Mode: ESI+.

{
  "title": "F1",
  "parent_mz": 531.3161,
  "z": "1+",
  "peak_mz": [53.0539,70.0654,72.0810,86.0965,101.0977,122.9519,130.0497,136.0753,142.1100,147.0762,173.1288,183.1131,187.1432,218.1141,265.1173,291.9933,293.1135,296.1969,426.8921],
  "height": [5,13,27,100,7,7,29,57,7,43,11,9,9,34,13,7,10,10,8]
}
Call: Best ion formula, uncertain: C23H43N6O8+. Another ion of the same compound would help confirm this. Confidence 0.73. Observed at 1.3 min.

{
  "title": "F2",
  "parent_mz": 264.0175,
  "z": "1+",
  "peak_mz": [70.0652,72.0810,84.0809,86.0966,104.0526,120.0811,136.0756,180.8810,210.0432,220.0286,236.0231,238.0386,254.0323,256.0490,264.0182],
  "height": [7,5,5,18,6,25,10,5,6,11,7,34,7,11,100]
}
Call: Neutral losses: CO to 236.0231, CO2 to 220.0286. By mass alone: 70.0652 C4H8N+. Often a marker: 70.0652 (proline immonium); isomers are possible. No formula scored well. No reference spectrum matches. Observed at 1.3 min.

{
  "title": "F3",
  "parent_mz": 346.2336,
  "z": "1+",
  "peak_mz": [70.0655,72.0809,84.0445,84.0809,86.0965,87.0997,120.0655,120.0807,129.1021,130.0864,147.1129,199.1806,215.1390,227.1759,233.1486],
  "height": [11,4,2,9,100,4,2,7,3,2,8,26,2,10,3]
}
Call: [M+H]+ of C16H31N3O5; a weak lead is Leu-Leu-Thr, CC(C)CC(N)C(=O)NC(CC(C)C)C(=O)NC(C(=O)O)C(C)O or something close to it. Likely class: Polypeptides. Confidence 0.50. Observed at 1.3 min.

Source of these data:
Species: Mus musculus
Instrument: Q Exactive
Preparation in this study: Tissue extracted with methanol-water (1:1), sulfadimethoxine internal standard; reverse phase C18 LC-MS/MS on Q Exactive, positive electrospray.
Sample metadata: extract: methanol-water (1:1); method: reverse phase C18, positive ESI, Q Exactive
Project: ABX 3D Mouse Plates 1-16
